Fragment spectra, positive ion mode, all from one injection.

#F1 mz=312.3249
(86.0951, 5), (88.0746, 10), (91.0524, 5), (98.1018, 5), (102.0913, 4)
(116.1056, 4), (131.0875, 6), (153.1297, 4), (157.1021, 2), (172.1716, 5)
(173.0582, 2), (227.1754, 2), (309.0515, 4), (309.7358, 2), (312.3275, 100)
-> Tentative composition C20H42NO+. A better scan would help confirm this. It comes off at 443 s.

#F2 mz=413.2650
(81.0691, 2) <C6H9+>, (95.0855, 2) <C7H11+>, (113.1322, 2) <C8H17+>, (129.1363, 2), (151.1512, 2)
(153.0720, 2), (176.1530, 2), (181.0994, 2), (184.1408, 2), (185.0742, 2)
(189.0146, 6) <C8H6NaO4+>, (267.1862, 2), (291.3038, 3), (301.1407, 21) <C16H22NaO4+>, (302.1396, 4)
(319.1551, 3), (332.2740, 2), (368.3012, 2), (394.3710, 2), (395.3362, 2)
(411.3470, 2), (413.2651, 100) <C24H38NaO4+ (precursor)>
-> Tentatively Diisooctyl phthalate, CC(C)CCCCCOC(=O)c1ccccc1C(=O)OCCCCCC(C)C or a related isomer (C24H38O4, [M+Na]+). Class: Benzene and substituted derivatives. Confidence 0.55. It comes off at 439 s.
Chance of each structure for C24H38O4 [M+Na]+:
- Dioctyl Phthalate, CCCCCCCCOC(=O)c1ccccc1C(=O)OCCCCCCCC: 0.30
- Diisooctyl phthalate, CC(C)CCCCCOC(=O)c1ccccc1C(=O)OCCCCCC(C)C: 0.10
- not listed: 0.60

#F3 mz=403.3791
(83.0855, 6) <C6H11+>, (85.1020, 7) <C6H13+>, (89.0602, 100), (90.0629, 7), (91.0526, 6)
(95.0869, 5), (105.0702, 9) <C8H9+>, (107.0709, 13) <C4H11O3+>, (111.1208, 6), (133.0867, 32)
(141.1607, 5), (151.0976, 37), (155.0910, 4), (161.1334, 10), (163.1486, 6) <C12H19+>
(171.0284, 6), (175.0613, 9), (202.1817, 5), (217.0995, 5), (383.3798, 8)
(401.3428, 6), (403.3737, 7) <C24H51O4+ (precursor)>
-> Ion C24H51O4+, likely [M+H]+ of C24H50O4; structure open. Class: Organooxygen compounds. Confidence 0.84. It comes off at 440 s.
Chance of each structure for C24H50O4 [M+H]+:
- 2-[2-(2-octadecoxyethoxy)ethoxy]ethanol, CCCCCCCCCCCCCCCCCCOCCOCCOCCO: 0.38
- 1-[2-[2-(2-nonoxyethoxy)ethoxy]ethoxy]nonane, CCCCCCCCCOCCOCCOCCOCCCCCCCCC: 0.03
- not listed: 0.59

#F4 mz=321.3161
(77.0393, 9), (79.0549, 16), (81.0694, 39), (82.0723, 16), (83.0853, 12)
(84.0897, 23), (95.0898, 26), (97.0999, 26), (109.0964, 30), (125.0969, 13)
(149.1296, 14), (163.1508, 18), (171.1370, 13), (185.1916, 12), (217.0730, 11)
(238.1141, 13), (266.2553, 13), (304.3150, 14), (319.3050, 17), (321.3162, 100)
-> Ion formula C22H41O+; adduct and structure open. A better scan would help confirm this. It comes off at 445 s.

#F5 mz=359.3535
(83.0905, 4), (85.1008, 16) <C6H13+>, (89.0601, 100), (90.0609, 6), (91.0743, 4) <C4H11O2+>
(99.1147, 5), (107.0700, 94) <C4H11O3+>, (108.0727, 6), (109.1014, 7) <C8H13+>, (111.1161, 6) <C8H15+>
(123.1201, 4), (127.1478, 3), (161.1346, 12), (165.0939, 4), (176.1537, 3)
(255.2323, 4), (260.1513, 3), (262.1774, 3), (268.3046, 5), (341.3207, 3)
(357.2770, 20), (357.3164, 25)
-> Tentative composition C22H47O3+. A better scan would help confirm this. Confidence 0.74. It comes off at 450 s.
Chance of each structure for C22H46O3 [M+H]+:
- 2-(2-octadecoxyethoxy)ethanol, CCCCCCCCCCCCCCCCCCOCCOCCO: 0.09
- 2-methoxy-3-octadecoxypropan-1-ol, CCCCCCCCCCCCCCCCCCOCC(CO)OC: 0.08
- 2-[2-(16-methylheptadecoxy)ethoxy]ethanol, CC(C)CCCCCCCCCCCCCCCOCCOCCO: 0.05
- 1-methoxy-3-octadecoxypropan-2-ol, CCCCCCCCCCCCCCCCCCOCC(O)COC: 0.05
- not listed: 0.73

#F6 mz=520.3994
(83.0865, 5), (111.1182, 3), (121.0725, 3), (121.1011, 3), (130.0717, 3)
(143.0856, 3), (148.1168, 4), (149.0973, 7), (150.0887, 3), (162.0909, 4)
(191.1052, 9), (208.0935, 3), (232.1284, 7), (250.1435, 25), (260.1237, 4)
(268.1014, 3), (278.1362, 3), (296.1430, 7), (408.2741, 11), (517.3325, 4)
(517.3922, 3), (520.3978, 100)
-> Low-mass fragments fit 143.0856 C11H11+, 121.1011 C9H13+, 83.0865 C6H11+. Formula: undetermined. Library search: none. It comes off at 448 s.

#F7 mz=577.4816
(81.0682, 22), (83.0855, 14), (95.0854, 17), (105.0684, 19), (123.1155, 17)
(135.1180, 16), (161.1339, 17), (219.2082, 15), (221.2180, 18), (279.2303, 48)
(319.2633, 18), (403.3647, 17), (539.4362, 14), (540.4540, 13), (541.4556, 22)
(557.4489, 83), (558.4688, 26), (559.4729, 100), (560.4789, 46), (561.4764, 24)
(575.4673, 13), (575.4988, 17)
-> Tentative composition C36H65O5+. A better scan would help confirm this. It comes off at 441 s.

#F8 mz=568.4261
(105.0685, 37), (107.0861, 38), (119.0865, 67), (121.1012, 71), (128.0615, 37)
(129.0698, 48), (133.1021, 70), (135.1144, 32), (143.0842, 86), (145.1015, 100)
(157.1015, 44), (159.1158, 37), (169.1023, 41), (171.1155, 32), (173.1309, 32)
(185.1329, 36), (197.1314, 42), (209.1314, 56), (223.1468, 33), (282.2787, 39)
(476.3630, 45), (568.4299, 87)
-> Low-mass fragments fit 157.1015 C12H13+, 145.1015 C11H13+, 129.0698 C10H9+, 121.1012 C9H13+, 107.0861 C8H11+. Formula: undetermined. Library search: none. It comes off at 449 s.

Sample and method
Sample origin: Homo sapiens
MS platform: maXis
Run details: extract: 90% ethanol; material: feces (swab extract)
Title: AMG 500 09202016
Accession: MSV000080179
